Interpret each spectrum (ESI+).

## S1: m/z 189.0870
strong (>30%): 102.0555 [C4H8NO2+ loss of C3H5NO2] 56.0504 [C3H6N+ loss of C4H7NO4]
medium (5-30%): 58.0660 [C3H8N+ loss of C4H5NO4] 189.0872 [precursor] 143.0817 [C6H11N2O2+ loss of CH2O2] 70.0659 [C4H8N+ loss of C3H5NO4] 132.0657 [C5H10NO3+ loss of C2H3NO] 160.0605 [C6H10NO4+ loss of CH3N] 84.0690 130.0741
weak (<5%): 114.0552 [C5H8NO2+ loss of C2H5NO2] 88.0398 [C3H6NO2+ loss of C4H7NO2] 86.0607 [C4H8NO+ loss of C3H5NO3] 74.0609 99.0923 146.0452 145.0974 116.0708 84.0817 60.0453 85.0770 72.0815
Interpretation: Tentatively 2-[3-(carboxymethyl)imidazolidin-1-yl]acetic acid, O=C(O)CN1CCN(CC(=O)O)C1 (C7H12N2O4, [M+H]+). Likely class: Carboxylic acids and derivatives. Estimated probability 0.63. RT 50 s.
Possible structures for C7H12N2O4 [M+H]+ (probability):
- 2-[3-(carboxymethyl)imidazolidin-1-yl]acetic acid, O=C(O)CN1CCN(CC(=O)O)C1 0.63
- something else 0.37

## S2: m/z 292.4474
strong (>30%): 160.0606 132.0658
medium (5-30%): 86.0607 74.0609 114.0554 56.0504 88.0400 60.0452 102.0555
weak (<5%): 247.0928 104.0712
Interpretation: Small ions: 88.0400 C3H6NO2+, 86.0607 C4H8NO+, 74.0609 C3H8NO+, 60.0452 C2H6NO+, 56.0504 C3H6N+. No confident formula. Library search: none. RT 52 s.

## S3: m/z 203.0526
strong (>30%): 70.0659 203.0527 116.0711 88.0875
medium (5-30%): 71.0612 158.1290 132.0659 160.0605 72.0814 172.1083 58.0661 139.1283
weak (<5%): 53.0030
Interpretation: No confident formula. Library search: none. RT 53 s.

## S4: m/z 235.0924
strong (>30%): 102.0555 [C4H8NO2+ loss of C4H7NO4] 56.0504 [C3H6N+ loss of C5H9NO6] 235.0926 [precursor]
medium (5-30%): 160.0606 [C6H10NO4+ loss of C2H5NO2] 132.0658 [C5H10NO3+ loss of C3H5NO3] 189.0868 [C7H13N2O4+ loss of CH2O2] 217.0823 [C8H13N2O5+ loss of H2O] 86.0606 [C4H8NO+ loss of C4H7NO5] 74.0608 [C3H8NO+ loss of C5H7NO5] 114.0555 [C5H8NO2+ loss of C3H7NO4]
weak (<5%): 88.0399 [C3H6NO2+ loss of C5H9NO4] 60.0452 [C2H6NO+ loss of C6H9NO5] 143.0811 58.0660 64.9811 82.0273 185.7928
Interpretation: [M+H]+ of C8H14N2O6, probably Ethylenediaminetriacetic acid, O=C(O)CNCCN(CC(=O)O)CC(=O)O. Estimated probability 0.71. RT 56 s.
Possible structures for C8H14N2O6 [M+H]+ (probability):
- Ethylenediaminetriacetic acid, O=C(O)CNCCN(CC(=O)O)CC(=O)O 0.71
- something else 0.29

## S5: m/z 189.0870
strong (>30%): 102.0555 [C4H8NO2+ loss of C3H5NO2] 56.0504 [C3H6N+ loss of C4H7NO4]
medium (5-30%): 58.0660 [C3H8N+ loss of C4H5NO4] 189.0871 [precursor] 143.0818 [C6H11N2O2+ loss of CH2O2] 132.0657 [C5H10NO3+ loss of C2H3NO] 160.0606 [C6H10NO4+ loss of CH3N] 70.0659 [C4H8N+ loss of C3H5NO4]
weak (<5%): 114.0555 [C5H8NO2+ loss of C2H5NO2] 84.0688 130.0740 74.0608 86.0608 88.0400 99.0921 145.0974 68.8879 85.0765 72.0814 146.0448 86.0844 60.0453
Interpretation: Tentatively 2-[3-(carboxymethyl)imidazolidin-1-yl]acetic acid, O=C(O)CN1CCN(CC(=O)O)C1 (C7H12N2O4, [M+H]+). Estimated probability 0.63. RT 57 s.
Possible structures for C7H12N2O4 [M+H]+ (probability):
- 2-[3-(carboxymethyl)imidazolidin-1-yl]acetic acid, O=C(O)CN1CCN(CC(=O)O)C1 0.63
- something else 0.37

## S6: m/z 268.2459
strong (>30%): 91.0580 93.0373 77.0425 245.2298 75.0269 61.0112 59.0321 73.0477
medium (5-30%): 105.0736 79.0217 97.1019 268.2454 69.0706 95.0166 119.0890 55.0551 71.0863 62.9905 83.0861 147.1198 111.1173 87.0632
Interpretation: Small ions: 55.0551 C4H7+. No confident formula. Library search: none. RT 57 s.

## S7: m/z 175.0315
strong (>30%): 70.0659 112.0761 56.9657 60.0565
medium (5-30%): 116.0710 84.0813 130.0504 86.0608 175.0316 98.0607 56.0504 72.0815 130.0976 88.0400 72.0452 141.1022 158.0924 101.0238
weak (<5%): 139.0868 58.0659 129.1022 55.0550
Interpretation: Small ions: 130.0504 C5H8NO3+, 101.0238 C4H5O3+, 98.0607 C5H8NO+. No confident formula. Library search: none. RT 57 s.

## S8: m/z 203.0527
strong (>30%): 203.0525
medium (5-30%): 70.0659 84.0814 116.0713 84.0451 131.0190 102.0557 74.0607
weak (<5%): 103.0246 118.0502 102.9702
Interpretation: Small ions: 84.0451 C4H6NO+. No confident formula. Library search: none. RT 59 s.

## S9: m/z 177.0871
strong (>30%): 102.0555 [C4H8NO2+ loss of C2H5NO2] 56.0504 [C3H6N+ loss of C3H7NO4]
medium (5-30%): 177.0873 [precursor] 131.0817 [C5H11N2O2+ loss of CH2O2]
weak (<5%): 160.0601 [C6H10NO4+ loss of NH3] 159.0767 [C6H11N2O3+ loss of H2O] 132.0658 72.0814 88.0398 68.9263
Interpretation: [M+H]+ of C6H12N2O4, probably Ethylenediaminediacetic acid, O=C(O)CNCCNCC(=O)O. Estimated probability 0.72. RT 60 s.
Possible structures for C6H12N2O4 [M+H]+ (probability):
- Ethylenediaminediacetic acid, O=C(O)CNCCNCC(=O)O 0.72
- 2-[2-aminoethyl(carboxymethyl)amino]acetic acid, NCCN(CC(=O)O)CC(=O)O 0.11
- something else 0.17

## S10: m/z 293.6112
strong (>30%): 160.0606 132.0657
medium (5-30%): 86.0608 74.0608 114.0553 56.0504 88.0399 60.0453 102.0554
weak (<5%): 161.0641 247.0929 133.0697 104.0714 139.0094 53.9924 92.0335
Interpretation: Small ions: 88.0399 C3H6NO2+, 86.0608 C4H8NO+, 74.0608 C3H8NO+, 60.0453 C2H6NO+, 56.0504 C3H6N+. No confident formula. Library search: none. RT 60 s.

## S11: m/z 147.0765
strong (>30%): 84.0451 [C4H6NO+ loss of CH5NO2] 84.0815 130.0501 [C5H8NO3+ loss of NH3]
medium (5-30%): 130.0863 74.0244 [C2H4NO2+ loss of C3H7NO] 56.0504 [C3H6N+ loss of C2H5NO3] 72.0816 [C4H10N+ loss of CHNO3] 102.0556 [C4H8NO2+ loss of CH3NO]
weak (<5%): 101.0716 [C4H9N2O+ loss of CH2O2] 147.0770 [precursor] 72.0456 58.0659
Interpretation: [M+H]+ of C5H10N2O3, probably Glutamine, NC(=O)CCC(N)C(=O)O. Estimated probability 0.89. RT 61 s.
Possible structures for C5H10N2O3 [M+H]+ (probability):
- Glutamine, NC(=O)CCC(N)C(=O)O 0.89
- something else 0.11

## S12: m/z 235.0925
strong (>30%): 102.0555 [C4H8NO2+ loss of C4H7NO4] 56.0504 [C3H6N+ loss of C5H9NO6] 235.0926 [precursor]
medium (5-30%): 160.0606 [C6H10NO4+ loss of C2H5NO2] 132.0657 [C5H10NO3+ loss of C3H5NO3] 189.0867 [C7H13N2O4+ loss of CH2O2] 217.0825 [C8H13N2O5+ loss of H2O] 86.0609 [C4H8NO+ loss of C4H7NO5] 74.0608 [C3H8NO+ loss of C5H7NO5] 88.0402 [C3H6NO2+ loss of C5H9NO4]
weak (<5%): 114.0557 [C5H8NO2+ loss of C3H7NO4] 60.0453 143.0814 57.0707 220.9726 72.0817 90.9585 231.2151 158.9584 169.1195
Interpretation: [M+H]+ of C8H14N2O6, probably Ethylenediaminetriacetic acid, O=C(O)CNCCN(CC(=O)O)CC(=O)O. Estimated probability 0.70. RT 62 s.
Possible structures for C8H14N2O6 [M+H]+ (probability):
- Ethylenediaminetriacetic acid, O=C(O)CNCCN(CC(=O)O)CC(=O)O 0.70
- something else 0.30

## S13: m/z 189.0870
strong (>30%): 102.0554 [C4H8NO2+ loss of C3H5NO2] 56.0503 [C3H6N+ loss of C4H7NO4]
medium (5-30%): 189.0874 [precursor] 58.0660 [C3H8N+ loss of C4H5NO4] 143.0816 [C6H11N2O2+ loss of CH2O2] 70.0659 [C4H8N+ loss of C3H5NO4]
weak (<5%): 74.0607 [C3H8NO+ loss of C4H5NO3] 132.0656 160.0611 84.0689 130.0737 114.0555 84.0815 99.0923 88.0400 86.0606 90.0552 145.0970 146.0443 69.9908 150.0274 171.0630
Interpretation: Tentatively 2-[3-(carboxymethyl)imidazolidin-1-yl]acetic acid, O=C(O)CN1CCN(CC(=O)O)C1 (C7H12N2O4, [M+H]+). Likely class: Carboxylic acids and derivatives. Estimated probability 0.63. RT 63 s.
Possible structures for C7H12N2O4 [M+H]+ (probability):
- 2-[3-(carboxymethyl)imidazolidin-1-yl]acetic acid, O=C(O)CN1CCN(CC(=O)O)C1 0.63
- something else 0.37

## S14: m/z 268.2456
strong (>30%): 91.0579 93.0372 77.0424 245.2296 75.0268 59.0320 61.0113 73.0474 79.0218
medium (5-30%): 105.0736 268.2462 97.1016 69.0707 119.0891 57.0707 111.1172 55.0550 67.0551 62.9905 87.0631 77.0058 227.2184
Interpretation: Small ions: 67.0551 C5H7+, 57.0707 C4H9+, 55.0550 C4H7+. No confident formula. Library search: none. RT 63 s.

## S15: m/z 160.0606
strong (>30%): 60.0817 [C3H10N+ loss of C3O4] 101.0602 [C5H9O2+ loss of CHNO2] 55.0551 [C4H7+ loss of C2H3NO4]
medium (5-30%): 83.0498 [C5H7O+ loss of CH3NO3] 132.0658 [C5H10NO3+ loss of CO] 59.0500 [C3H7O+ loss of C3H3NO3]
weak (<5%): 114.0554 [C5H8NO2+ loss of CH2O2] 86.0607 [C4H8NO+ loss of C2H2O3] 60.0452 56.0504 74.0608 88.0401 58.0661 96.0568 52.9014 76.9030
Interpretation: Tentative composition C6H10NO4+. Estimated probability 0.85. RT 64 s.

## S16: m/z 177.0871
strong (>30%): 102.0555 [C4H8NO2+ loss of C2H5NO2] 56.0504 [C3H6N+ loss of C3H7NO4]
medium (5-30%): 177.0871 [precursor] 131.0818 [C5H11N2O2+ loss of CH2O2]
weak (<5%): 159.0767 160.0604 95.0132 132.0662 68.9281 74.0606
Interpretation: [M+H]+ of C6H12N2O4, probably Ethylenediaminediacetic acid, O=C(O)CNCCNCC(=O)O. Estimated probability 0.72. RT 65 s.
Possible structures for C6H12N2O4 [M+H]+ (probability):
- Ethylenediaminediacetic acid, O=C(O)CNCCNCC(=O)O 0.72
- 2-[2-aminoethyl(carboxymethyl)amino]acetic acid, NCCN(CC(=O)O)CC(=O)O 0.11
- something else 0.17

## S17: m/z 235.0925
strong (>30%): 102.0555 [C4H8NO2+ loss of C4H7NO4] 56.0504 [C3H6N+ loss of C5H9NO6] 235.0926 [precursor]
medium (5-30%): 160.0604 [C6H10NO4+ loss of C2H5NO2] 132.0658 [C5H10NO3+ loss of C3H5NO3] 189.0871 [C7H13N2O4+ loss of CH2O2] 217.0820 [C8H13N2O5+ loss of H2O] 74.0608 [C3H8NO+ loss of C5H7NO5] 86.0608 [C4H8NO+ loss of C4H7NO5]
weak (<5%): 114.0554 [C5H8NO2+ loss of C3H7NO4] 88.0401 [C3H6NO2+ loss of C5H9NO4] 143.0816 60.0452 58.0661 133.0069 121.1450 171.0758
Interpretation: [M+H]+ of C8H14N2O6, probably Ethylenediaminetriacetic acid, O=C(O)CNCCN(CC(=O)O)CC(=O)O. Likely class: Carboxylic acids and derivatives. Estimated probability 0.71. RT 67 s.
Possible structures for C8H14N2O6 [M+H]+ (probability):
- Ethylenediaminetriacetic acid, O=C(O)CNCCN(CC(=O)O)CC(=O)O 0.71
- something else 0.29

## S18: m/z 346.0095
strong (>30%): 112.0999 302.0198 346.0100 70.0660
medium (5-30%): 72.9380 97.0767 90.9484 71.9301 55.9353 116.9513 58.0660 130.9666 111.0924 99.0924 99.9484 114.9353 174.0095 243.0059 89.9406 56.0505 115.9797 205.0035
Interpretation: Likely iron adduct ion: FeC10H14N2O8+. Estimated probability 0.67. RT 68 s.

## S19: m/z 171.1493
strong (>30%): 72.0452 [C3H6NO+ loss of C6H13N] 171.1494 [precursor] 89.0716 [C3H9N2O+ loss of C6H10] 55.0552 [C4H7+ loss of C5H12N2O]
medium (5-30%): 83.0863 [C6H11+ loss of C3H8N2O] 69.0706 [C5H9+ loss of C4H10N2O] 93.0705 [C7H9+ loss of C2H10N2O] 107.0862 [C8H11+ loss of CH8N2O] 79.0549 [C6H7+ loss of C3H12N2O] 71.0500 [C4H7O+ loss of C5H12N2] 125.0967 [C8H13O+ loss of CH6N2] 111.0446 83.0499 [C5H7O+ loss of C4H12N2] 97.0653 [C6H9O+ loss of C3H10N2] 67.0551 [C5H7+ loss of C4H12N2O] 93.0373 95.0863 [C7H11+ loss of C2H8N2O] 97.0081 111.0810 [C7H11O+ loss of C2H8N2] 81.0707 [C6H9+ loss of C3H10N2O] 135.0820 57.0343 [C3H5O+ loss of C6H14N2]
Interpretation: Tentatively 3-Cyclohexyl-1,1-dimethylurea, CN(C)C(=O)NC1CCCCC1 (C9H18N2O, [M+H]+). Estimated probability 0.55. RT 68 s.
Possible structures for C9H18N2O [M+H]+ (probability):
- 3-Cyclohexyl-1,1-dimethylurea, CN(C)C(=O)NC1CCCCC1 0.55
- N,N,4,4,6-pentamethyl-5,6-dihydro-1,3-oxazin-2-amine, CC1CC(C)(C)N=C(N(C)C)O1 0.03
- something else 0.42

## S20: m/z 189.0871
strong (>30%): 102.0555 [C4H8NO2+ loss of C3H5NO2] 56.0504 [C3H6N+ loss of C4H7NO4]
medium (5-30%): 189.0875 [precursor] 58.0660 [C3H8N+ loss of C4H5NO4] 84.0815 [C5H10N+ loss of C2H3NO4] 126.0915 143.0815 [C6H11N2O2+ loss of CH2O2] 130.0502 [C5H8NO3+ loss of C2H5NO]
weak (<5%): 70.0661 [C4H8N+ loss of C3H5NO4] 84.0451 [C4H6NO+ loss of C3H7NO3] 130.0743 74.0610 114.0554 132.0660 160.0610 145.0975 99.0922 88.0403 68.8872 116.0713 86.0607 90.0556
Interpretation: Tentatively 2-[3-(carboxymethyl)imidazolidin-1-yl]acetic acid, O=C(O)CN1CCN(CC(=O)O)C1 (C7H12N2O4, [M+H]+). Estimated probability 0.61. RT 69 s.
Possible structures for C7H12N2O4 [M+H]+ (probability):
- 2-[3-(carboxymethyl)imidazolidin-1-yl]acetic acid, O=C(O)CN1CCN(CC(=O)O)C1 0.61
- something else 0.39

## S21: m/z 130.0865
strong (>30%): 84.0815 [C5H10N+ loss of CH2O2]
medium (5-30%): 130.0865 [precursor] 84.0452 [C4H6NO+ loss of C2H6O] 97.0081
weak (<5%): 56.0503 [C3H6N+ loss of C3H6O2] 70.0660 102.0556 57.0707 120.0240 93.0371 74.0608 85.0292
Interpretation: Tentatively Pipecolic acid, O=C(O)C1CCCCN1 (C6H11NO2, [M+H]+). Likely class: Carboxylic acids and derivatives. Estimated probability 0.69. RT 69 s.
Possible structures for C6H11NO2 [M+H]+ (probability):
- Pipecolic acid, O=C(O)C1CCCCN1 0.69
- something else 0.31

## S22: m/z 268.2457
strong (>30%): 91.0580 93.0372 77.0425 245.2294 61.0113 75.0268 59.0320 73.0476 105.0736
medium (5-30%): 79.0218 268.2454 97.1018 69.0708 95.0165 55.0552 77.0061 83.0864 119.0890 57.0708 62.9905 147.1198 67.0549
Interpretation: Small ions: 67.0549 C5H7+, 57.0708 C4H9+, 55.0552 C4H7+. No confident formula. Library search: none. RT 69 s.

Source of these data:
Organism: Mus musculus domesticus
Acquired on: Q Exactive
Material: serum
Dataset: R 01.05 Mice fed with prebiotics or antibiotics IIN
Tags: Mice serum, antibiotics, prebiotics
